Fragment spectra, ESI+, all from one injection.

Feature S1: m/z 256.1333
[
81.070 | 6 (C6H9+ (C10H9NO2 lost))
89.060 | 7
91.054 | 30 (C7H7+ (C9H11NO2 lost))
105.034 | 100 (C7H5O+ (C9H13NO lost))
107.086 | 9 (C8H11+ (C8H7NO2 lost))
109.065 | 5 (C7H9O+ (C9H9NO lost))
117.070 | 65 (C9H9+ (C7H9NO2 lost))
119.086 | 7 (C9H11+ (C7H7NO2 lost))
121.102 | 6 (C9H13+ (C7H5NO2 lost))
123.080 | 7 (C8H11O+ (C8H7NO lost))
133.102 | 11 (C10H13+ (C6H5NO2 lost))
134.097 | 19 (C9H12N+ (C7H6O2 lost))
147.117 | 7 (C11H15+ (C5H3NO2 lost))
149.097 | 8 (C10H13O+ (C6H5NO lost))
159.118 | 6 (C12H15+ (C4H3NO2 lost))
161.096 | 7 (C11H13O+ (C5H5NO lost))
161.133 | 13
163.075 | 9 (C10H11O2+ (C6H7N lost))
167.107 | 21 (C10H15O2+ (C6H3N lost))
175.111 | 7 (C12H15O+ (C4H3NO lost))
179.107 | 11 (C11H15O2+ (C5H3N lost))
179.143 | 9
181.086 | 5
193.123 | 15
196.105 | 5
203.144 | 20
207.101 | 6
215.046 | 12
221.118 | 15
221.154 | 40
232.927 | 6
238.124 | 19
239.108 | 6 (C16H15O2+ (NH3 lost))
239.127 | 22
239.166 | 22
256.134 | 39 (precursor)
]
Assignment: Tentatively N-Benzoyl-L-phenylalaninol, O=C(NC(CO)Cc1ccccc1)c1ccccc1 or a related isomer (C16H17NO2, [M+H]+). Class: Benzene and substituted derivatives. Estimated probability 0.68. Retention time: 7.0 min.
Chance of each structure for C16H17NO2 [M+H]+: N-Benzoyl-L-phenylalaninol, O=C(NC(CO)Cc1ccccc1)c1ccccc1 (0.22) | not listed (0.78)

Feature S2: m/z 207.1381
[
80.948 | 8
81.070 | 12 (C6H9+ (C7H10O2 lost))
85.065 | 7 (C5H9O+ (C8H10O lost))
91.055 | 13 (C7H7+ (C6H12O2 lost))
93.070 | 15 (C7H9+ (C6H10O2 lost))
95.049 | 16 (C6H7O+ (C7H12O lost))
95.086 | 12 (C7H11+ (C6H8O2 lost))
105.070 | 26 (C8H9+ (C5H10O2 lost))
107.086 | 34 (C8H11+ (C5H8O2 lost))
109.065 | 17 (C7H9O+ (C6H10O lost))
117.070 | 6 (C9H9+ (C4H10O2 lost))
119.086 | 36 (C9H11+ (C4H8O2 lost))
121.101 | 15 (C9H13+ (C4H6O2 lost))
123.080 | 19 (C8H11O+ (C5H8O lost))
131.086 | 12 (C10H11+ (C3H8O2 lost))
133.101 | 17 (C10H13+ (C3H6O2 lost))
135.081 | 9 (C9H11O+ (C4H8O lost))
137.096 | 9 (C9H13O+ (C4H6O lost))
143.086 | 8 (C11H11+ (C2H8O2 lost))
145.101 | 8 (C11H13+ (C2H6O2 lost))
147.081 | 22 (C10H11O+ (C3H8O lost))
147.117 | 47 (C11H15+ (C2H4O2 lost))
149.060 | 7 (C9H9O2+ (C4H10 lost))
149.096 | 38 (C10H13O+ (C3H6O lost))
151.033 | 100
151.076 | 18 (C9H11O2+ (C4H8 lost))
161.097 | 25 (C11H13O+ (C2H6O lost))
161.133 | 29 (C12H17+ (CH2O2 lost))
163.111 | 8 (C11H15O+ (C2H4O lost))
165.091 | 14 (C10H13O2+ (C3H6 lost))
165.127 | 25 (C11H17O+ (C2H2O lost))
171.117 | 7 (C13H15+ (2 H2O lost))
175.075 | 7
189.091 | 26
189.127 | 69 (C13H17O+ (H2O lost))
207.138 | 87 (precursor)
]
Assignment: Ion formula C13H19O2+; adduct and structure open. Estimated probability 1.00. Retention time: 6.9 min.

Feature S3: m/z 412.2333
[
93.070 | 18 (C7H9+)
95.085 | 24 (C7H11+)
107.086 | 21 (C8H11+)
109.101 | 19 (C8H13+)
119.086 | 21 (C9H11+)
147.080 | 18 (C10H11O+)
153.091 | 28 (C9H13O2+)
161.096 | 19 (C11H13O+)
211.111 | 20 (C15H15O+)
217.123 | 19 (C14H17O2+ (C7H17NO5 lost))
231.137 | 20
257.155 | 19
271.132 | 25
271.169 | 19 (C18H23O2+ (C3H11NO5 lost))
285.149 | 30 (C18H21O3+ (C3H13NO4 lost))
285.182 | 19
289.143 | 18
303.158 | 28
313.144 | 28 (C19H21O4+ (C2H13NO3 lost))
313.179 | 26
317.138 | 25 (C18H21O5+ (C3H13NO2 lost))
317.175 | 23 (C19H25O4+ (C2H9NO3 lost))
331.154 | 55 (C19H23O5+ (C2H11NO2 lost))
331.190 | 39 (C20H27O4+ (CH7NO3 lost))
341.176 | 26 (C21H25O4+ (H9NO3 lost))
345.170 | 19 (C20H25O5+ (CH9NO2 lost))
349.165 | 64 (C19H25O6+ (C2H9NO lost))
349.202 | 25 (C20H29O5+ (CH5NO2 lost))
359.148 | 35
359.188 | 51
363.144 | 23
377.157 | 78
377.202 | 60
394.295 | 100
395.165 | 52
395.209 | 31
]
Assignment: Likely formula C21H30O7 ([M+NH4]+, ion C21H34NO7+). Estimated probability 0.90. Retention time: 7.0 min.

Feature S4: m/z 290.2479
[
75.100 | 16
81.070 | 2
85.065 | 1
93.070 | 1
95.086 | 1
99.044 | 2
107.086 | 2 (C8H11+ (C11H21NO lost))
109.065 | 3 (C7H9O+ (C12H23N lost))
109.101 | 1
135.081 | 1
135.117 | 1
138.128 | 52 (C9H16N+ (C10H16O lost))
169.086 | 2
186.969 | 1
192.008 | 2
209.080 | 1
210.018 | 2
213.111 | 1
245.156 | 1
272.202 | 1
290.248 | 100 (precursor)
]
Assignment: Best ion formula, uncertain: C19H32NO+. Estimated probability 0.76. Retention time: 7.0 min.
Chance of each structure for C19H31NO [M+H]+: CC12CCC3C(CCC4CCCCC43C)C1CCC2=NO (0.06) | CC1(C)C2CCC1(C)C(O)(CC#CCN1CCCCC1)C2 (0.04) | CC1(C)OC2(C3CC=CC4(CCCC4)C3)CCC1C(N)C2 (in silico) (0.04) | CC12CCC(C1)C(C)(C)C2(O)CC#CCN1CCCCC1 (0.03) | not listed (0.83)

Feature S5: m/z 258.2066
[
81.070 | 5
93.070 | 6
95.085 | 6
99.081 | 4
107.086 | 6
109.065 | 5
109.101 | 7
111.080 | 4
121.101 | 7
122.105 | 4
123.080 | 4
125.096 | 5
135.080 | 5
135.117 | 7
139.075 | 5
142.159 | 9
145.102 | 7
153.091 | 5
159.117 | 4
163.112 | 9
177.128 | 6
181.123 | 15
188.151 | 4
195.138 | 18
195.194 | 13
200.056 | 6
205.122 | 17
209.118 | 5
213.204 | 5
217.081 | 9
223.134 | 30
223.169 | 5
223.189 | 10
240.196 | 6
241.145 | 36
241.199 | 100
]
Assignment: Best ion formula, uncertain: C14H28NO3+. Much of the strong signal is not assigned to this ion. Retention time: 7.0 min.

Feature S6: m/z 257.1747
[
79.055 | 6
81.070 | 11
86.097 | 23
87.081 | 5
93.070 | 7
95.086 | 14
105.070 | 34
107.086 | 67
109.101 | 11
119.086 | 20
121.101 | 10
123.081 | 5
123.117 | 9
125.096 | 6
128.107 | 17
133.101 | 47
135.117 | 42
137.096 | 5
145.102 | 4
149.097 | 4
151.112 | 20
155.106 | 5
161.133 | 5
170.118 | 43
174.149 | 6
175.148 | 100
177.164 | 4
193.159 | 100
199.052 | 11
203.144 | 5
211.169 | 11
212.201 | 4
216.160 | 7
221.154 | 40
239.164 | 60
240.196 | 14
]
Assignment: Neutral losses: H2O to 239.164, 2 H2O to 221.154, CH2O2 to 211.169, CH2O2 + H2O to 193.159. By mass alone: 151.112 C10H15O+, 137.096 C9H13O+, 135.117 C10H15+, 125.096 C8H13O+, 123.117 C9H15+, 121.101 C9H13+, 109.101 C8H13+, 107.086 C8H11+, 95.086 C7H11+, 93.070 C7H9+, 87.081 C5H11O+, 86.097 C5H12N+, 81.070 C6H9+, 79.055 C6H7+. Often a marker: 86.097 (leucine or isoleucine immonium); isomers are possible. Retention time: 7.0 min.

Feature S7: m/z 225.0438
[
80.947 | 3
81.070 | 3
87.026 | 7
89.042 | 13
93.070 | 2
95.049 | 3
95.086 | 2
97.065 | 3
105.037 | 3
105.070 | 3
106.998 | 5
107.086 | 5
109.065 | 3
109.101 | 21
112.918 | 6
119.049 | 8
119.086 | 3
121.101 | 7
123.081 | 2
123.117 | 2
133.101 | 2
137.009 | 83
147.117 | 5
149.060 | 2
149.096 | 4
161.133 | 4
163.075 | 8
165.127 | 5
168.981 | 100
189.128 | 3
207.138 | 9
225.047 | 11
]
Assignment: Neutral losses: C4H8 to 168.981. Formula candidates: C8H9N4O2S+ (47% of fragment height). Retention time: 6.9 min.

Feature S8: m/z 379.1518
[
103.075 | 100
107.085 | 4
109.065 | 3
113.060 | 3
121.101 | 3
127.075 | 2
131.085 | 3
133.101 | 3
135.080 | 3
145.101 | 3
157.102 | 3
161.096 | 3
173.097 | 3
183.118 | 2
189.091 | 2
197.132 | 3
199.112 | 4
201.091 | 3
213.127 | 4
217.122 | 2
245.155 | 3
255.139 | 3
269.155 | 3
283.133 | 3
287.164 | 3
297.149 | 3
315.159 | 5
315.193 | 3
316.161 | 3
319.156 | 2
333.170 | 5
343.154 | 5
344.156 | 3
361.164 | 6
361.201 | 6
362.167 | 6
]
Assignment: By mass alone: 103.075 C5H11O2+. Formula candidates: C21H24NaO5+ (65% of fragment height). Retention time: 7.0 min.

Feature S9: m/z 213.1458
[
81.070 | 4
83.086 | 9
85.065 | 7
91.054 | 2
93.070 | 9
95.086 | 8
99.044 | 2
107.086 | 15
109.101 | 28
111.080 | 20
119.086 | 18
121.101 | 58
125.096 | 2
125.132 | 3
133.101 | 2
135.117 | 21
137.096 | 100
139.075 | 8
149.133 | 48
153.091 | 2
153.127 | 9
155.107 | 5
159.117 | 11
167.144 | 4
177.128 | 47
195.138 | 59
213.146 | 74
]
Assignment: Best ion formula, uncertain: C10H22NaO3+. This ion alone may not settle the call. Retention time: 6.9 min.

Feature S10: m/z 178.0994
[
79.054 | 3 (C6H7+ (C2H10ClNO lost))
81.070 | 9 (C6H9+ (C2H8ClNO lost))
83.049 | 2 (C5H7O+ (C3H10ClN lost))
83.086 | 42 (C6H11+ (C2H6ClNO lost))
84.081 | 2
86.060 | 9 (C4H8NO+ (C4H9Cl lost))
88.022 | 1
91.054 | 10
94.065 | 5
95.086 | 2
97.101 | 58 (C7H13+ (CH4ClNO lost))
100.076 | 8 (C5H10NO+ (C3H7Cl lost))
100.112 | 10 (C6H14N+ (C2H3ClO lost))
105.034 | 1
107.086 | 9
119.086 | 5
122.096 | 2
124.112 | 2
125.096 | 30
136.076 | 2
136.112 | 2
142.123 | 10 (C8H16NO+ (HCl lost))
160.084 | 2
178.099 | 100 (precursor)
]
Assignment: Tentatively 8-chlorooctanamide, NC(=O)CCCCCCCCl (C8H16ClNO, [M+H]+). Estimated probability 0.64. Retention time: 6.8 min.
Chance of each structure for C8H16ClNO [M+H]+: 8-chlorooctanamide, NC(=O)CCCCCCCCl (0.64) | not listed (0.36)

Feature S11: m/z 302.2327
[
81.070 | 12 (C6H9+)
85.065 | 22 (C5H9O+)
95.086 | 15 (C7H11+)
99.044 | 100 (C5H7O2+)
107.086 | 15 (C8H11+ (C8H21NO4 lost))
109.065 | 12 (C7H9O+ (C9H23NO3 lost))
111.081 | 15 (C7H11O+ (C9H21NO3 lost))
119.085 | 19 (C9H11+ (C7H21NO4 lost))
121.101 | 13 (C9H13+ (C7H19NO4 lost))
123.081 | 13 (C8H11O+ (C8H21NO3 lost))
133.102 | 17 (C10H13+ (C6H19NO4 lost))
135.117 | 17 (C10H15+ (C6H17NO4 lost))
139.075 | 19 (C8H11O2+ (C8H21NO2 lost))
145.086 | 15 (C7H13O3+ (C9H19NO lost))
151.112 | 35 (C10H15O+ (C6H17NO3 lost))
152.144 | 35 (C10H18N+ (C6H14O4 lost))
161.133 | 18 (C12H17+ (C4H15NO4 lost))
175.149 | 21 (C13H19+ (C3H13NO4 lost))
179.107 | 16
179.144 | 15
189.128 | 12 (C13H17O+ (C3H15NO3 lost))
193.159 | 45 (C13H21O+ (C3H11NO3 lost))
197.118 | 11
203.143 | 10 (C14H19O+ (C2H13NO3 lost))
207.139 | 28 (C13H19O2+ (C3H13NO2 lost))
209.118 | 84
217.123 | 18
221.154 | 37 (C14H21O2+ (C2H11NO2 lost))
235.134 | 25
239.164 | 86 (C14H23O3+ (C2H9NO lost))
240.196 | 18 (C14H26NO2+ (C2H6O2 lost))
249.149 | 14
253.143 | 52
267.123 | 11
267.159 | 36
285.134 | 10
]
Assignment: Best ion formula, uncertain: C16H32NO4+. Estimated probability 0.63. Retention time: 7.0 min.

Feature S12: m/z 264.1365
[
81.070 | 4
87.044 | 3
91.054 | 5 (C7H7+ (C5H16ClNO3 lost))
93.070 | 28 (C7H9+ (C5H14ClNO3 lost))
95.049 | 36 (C6H7O+ (C6H16ClNO2 lost))
95.086 | 6 (C7H11+ (C5H12ClNO3 lost))
99.044 | 17 (C5H7O2+ (C7H16ClNO lost))
105.070 | 6 (C8H9+ (C4H14ClNO3 lost))
107.086 | 16 (C8H11+ (C4H12ClNO3 lost))
109.065 | 14 (C7H9O+ (C5H14ClNO2 lost))
109.101 | 5 (C8H13+ (C4H10ClNO3 lost))
111.080 | 5 (C7H11O+ (C5H12ClNO2 lost))
112.076 | 9
119.086 | 6 (C9H11+ (C3H12ClNO3 lost))
123.081 | 5 (C8H11O+ (C4H12ClNO2 lost))
127.075 | 5 (C7H11O2+ (C5H12ClNO lost))
131.070 | 4 (C6H11O3+ (C6H12ClN lost))
133.101 | 44 (C10H13+ (C2H10ClNO3 lost))
135.081 | 90 (C9H11O+ (C3H12ClNO2 lost))
147.057 | 5 (C7H12ClO+ (C5H11NO2 lost))
147.117 | 6 (C11H15+ (CH8ClNO3 lost))
149.096 | 4
151.112 | 19 (C10H15O+ (C2H8ClNO2 lost))
153.047 | 13 (C9H10Cl+ (C3H13NO3 lost))
153.091 | 36 (C9H13O2+ (C3H10ClNO lost))
157.101 | 6
169.123 | 6 (C10H17O2+ (C2H6ClNO lost))
171.058 | 5 (C9H12ClO+ (C3H11NO2 lost))
175.112 | 48
193.123 | 100
211.088 | 6 (C12H16ClO+ (2 H2O + NH3 lost))
211.133 | 22
229.100 | 85 (C12H18ClO2+ (H2O + NH3 lost))
232.098 | 3
247.111 | 46
247.134 | 5
]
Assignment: Best ion formula, uncertain: C12H23ClNO3+. Estimated probability 0.90. Retention time: 6.8 min.

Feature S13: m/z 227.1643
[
81.070 | 2
83.049 | 3
85.065 | 4
93.070 | 5 (C7H9+ (C6H14O3 lost))
95.086 | 2
97.065 | 2
100.112 | 44
107.086 | 8 (C8H11+ (C5H12O3 lost))
109.101 | 100 (C8H13+ (C5H10O3 lost))
121.101 | 11 (C9H13+ (C4H10O3 lost))
127.112 | 15 (C8H15O+ (C5H8O2 lost))
133.101 | 16 (C10H13+ (C3H10O3 lost))
135.081 | 4
147.117 | 3
149.133 | 20 (C11H17+ (C2H6O3 lost))
151.112 | 4 (C10H15O+ (C3H8O2 lost))
173.133 | 10 (C13H17+ (3 H2O lost))
191.143 | 15 (C13H19O+ (2 H2O lost))
209.168 | 11
]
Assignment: Likely formula C13H22O3 ([M+H]+, ion C13H23O3+). Estimated probability 0.90. Retention time: 6.8 min.

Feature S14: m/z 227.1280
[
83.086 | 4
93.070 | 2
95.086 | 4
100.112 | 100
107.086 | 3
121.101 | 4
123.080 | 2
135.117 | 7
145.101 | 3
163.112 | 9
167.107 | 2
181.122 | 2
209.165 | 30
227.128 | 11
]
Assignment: Ion formula C12H19O4+; adduct and structure open. A better scan would help confirm this. Much of the strong signal is not assigned to this ion. Retention time: 6.8 min.

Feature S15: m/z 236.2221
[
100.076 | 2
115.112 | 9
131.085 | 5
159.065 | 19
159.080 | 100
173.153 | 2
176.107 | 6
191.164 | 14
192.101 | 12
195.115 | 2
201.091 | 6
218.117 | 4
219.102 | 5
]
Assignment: Neutral losses: C2H7N to 191.164. Retention time: 7.1 min.

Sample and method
Source given for the study: environmental samples
Acquired on: Q Exactive
Setting: coral reef
Material: reef water dissolved organic matter
Title: Moorea2021 Diel PearlJam Recharge
